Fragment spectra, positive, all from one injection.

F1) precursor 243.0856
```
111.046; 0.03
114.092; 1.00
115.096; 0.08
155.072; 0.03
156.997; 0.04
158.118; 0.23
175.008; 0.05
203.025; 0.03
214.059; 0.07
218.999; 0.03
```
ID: Tentative composition C11H15O6+. May be an in-source fragment. Much of the strong signal is not assigned to this ion. RT = 1.4 min

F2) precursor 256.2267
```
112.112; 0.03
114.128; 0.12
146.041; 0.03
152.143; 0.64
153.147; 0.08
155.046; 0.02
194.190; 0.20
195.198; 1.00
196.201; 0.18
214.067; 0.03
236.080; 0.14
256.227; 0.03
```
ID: Low-mass fragments fit 152.143 C10H18N+, 114.128 C7H16N+. RT = 2.4 min

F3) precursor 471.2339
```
83.050; 0.07 <C5H7O+>
89.060; 0.09 <C4H9O2+>
101.060; 0.04
103.076; 0.05 <C5H11O2+>
107.070; 0.06 <C4H11O3+>
111.044; 0.22 <C6H7O2+>
129.055; 0.07 <C6H9O3+>
149.071; 0.51 <C8H9N2O+>
150.075; 0.05
155.070; 0.56
156.074; 0.06
173.081; 0.42 <C8H13O4+>
174.084; 0.05
175.050; 0.03
175.086; 0.03
193.097; 0.49 <C10H13N2O2+>
194.100; 0.07
199.096; 0.07 <C10H15O4+>
213.102; 0.07
215.118; 0.03
217.107; 1.00
218.110; 0.12
255.134; 0.08 <C12H19N2O4+>
259.107; 0.16 <C11H17NO6+•>
261.133; 0.19 <C12H21O6+>
323.169; 0.04
365.170; 0.18
366.173; 0.04
```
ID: Ion C22H35N2O9+, likely [M+H]+ of C22H34N2O9; structure open. RT = 3.0 min

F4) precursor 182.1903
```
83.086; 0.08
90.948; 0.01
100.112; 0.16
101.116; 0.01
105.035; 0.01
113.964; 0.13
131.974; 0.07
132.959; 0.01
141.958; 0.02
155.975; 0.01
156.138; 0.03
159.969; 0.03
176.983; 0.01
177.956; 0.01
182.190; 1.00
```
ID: Ion formula C12H24N+; adduct and structure open. RT = 3.1 min

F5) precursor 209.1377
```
89.060; 0.59 <C4H9O2+>
90.063; 0.03
103.076; 1.00 <C5H11O2+>
104.079; 0.06
133.086; 0.19
147.101; 0.05 <C7H15O3+ (C2H6O2 lost)>
165.112; 0.02
209.138; 0.08 <C9H21O5+ (precursor)>
```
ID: Tentatively COCCOCCOCCOCCO or a related isomer (C9H20O5, [M+H]+). RT = 3.4 min.
Ranked candidates for C9H20O5 [M+H]+: COCCOCCOCCOCCO, p=0.50; something else, p=0.50

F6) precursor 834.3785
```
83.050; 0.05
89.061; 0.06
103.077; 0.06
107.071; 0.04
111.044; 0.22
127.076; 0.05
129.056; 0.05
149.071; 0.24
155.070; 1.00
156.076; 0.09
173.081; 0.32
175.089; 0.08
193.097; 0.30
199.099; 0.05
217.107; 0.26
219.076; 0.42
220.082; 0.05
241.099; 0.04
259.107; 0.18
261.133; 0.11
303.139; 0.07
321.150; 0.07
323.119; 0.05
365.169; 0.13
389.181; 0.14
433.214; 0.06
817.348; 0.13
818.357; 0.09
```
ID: Low-mass fragments fit 129.056 C6H9O3+, 103.077 C5H11O2+, 89.061 C4H9O2+, 83.050 C5H7O+. RT = 5.1 min

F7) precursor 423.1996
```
83.050; 0.01 <C5H7O+>
87.045; 0.01 <C4H7O2+>
89.061; 0.01 <C4H9O2+>
103.076; 0.02 <C5H11O2+>
111.046; 0.02 <C6H7O2+>
129.092; 0.01 <C7H13O2+>
149.072; 0.01
155.070; 0.06
156.075; 0.01
173.083; 0.01 <C8H13O4+>
208.104; 0.01
217.109; 0.01 <C10H17O5+>
423.198; 1.00 <C20H32NaO8+ (precursor)>
```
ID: Ion C20H32NaO8+, likely [M+Na]+ of C20H32O8; structure open. Another ion of the same compound would help confirm this. RT = 5.2 min

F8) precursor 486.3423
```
83.086; 0.17 <C6H11+>
85.102; 0.29 <C6H13+>
87.044; 0.12 <C4H7O2+>
89.060; 0.93
93.070; 0.10 <C7H9+>
103.076; 0.45 <C5H11O2+>
121.065; 0.77 <C8H9O+>
122.068; 0.07
133.086; 0.68
147.082; 0.11
147.101; 0.11 <C7H15O3+>
165.091; 0.50
166.097; 0.08
177.112; 0.12
193.100; 0.07
209.117; 0.24
247.205; 0.19 <C17H27O+>
283.029; 0.07
291.231; 0.24
292.234; 0.08
299.061; 0.40
300.062; 0.12
301.061; 0.08
315.180; 1.00
316.183; 0.21
441.320; 0.15
447.347; 0.06
486.342; 0.12 <C26H48NO7+ (precursor)>
```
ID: Ion C26H48NO7+, likely [M+NH4]+ of C26H44O7; structure open. RT = 7.4 min.
Ranked candidates for C26H44O7 [M+NH4]+: CCCCCCCCCc1ccc(OCCOCCOCCOCCOCCC(=O)O)cc1, p=0.13; something else, p=0.87

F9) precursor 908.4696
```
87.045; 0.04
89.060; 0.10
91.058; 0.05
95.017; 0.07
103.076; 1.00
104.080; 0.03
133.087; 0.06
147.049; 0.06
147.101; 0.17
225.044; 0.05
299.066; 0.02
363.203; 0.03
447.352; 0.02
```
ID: Low-mass fragments fit 89.060 C4H9O2+. RT = 10.8 min

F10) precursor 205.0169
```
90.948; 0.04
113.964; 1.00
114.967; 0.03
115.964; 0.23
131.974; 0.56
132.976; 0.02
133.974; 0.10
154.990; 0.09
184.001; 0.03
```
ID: Reads as inorganic or metal-containing ion. RT = 11.0 min

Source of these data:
Source: Homo sapiens
Instrument: Q Exactive
Preparation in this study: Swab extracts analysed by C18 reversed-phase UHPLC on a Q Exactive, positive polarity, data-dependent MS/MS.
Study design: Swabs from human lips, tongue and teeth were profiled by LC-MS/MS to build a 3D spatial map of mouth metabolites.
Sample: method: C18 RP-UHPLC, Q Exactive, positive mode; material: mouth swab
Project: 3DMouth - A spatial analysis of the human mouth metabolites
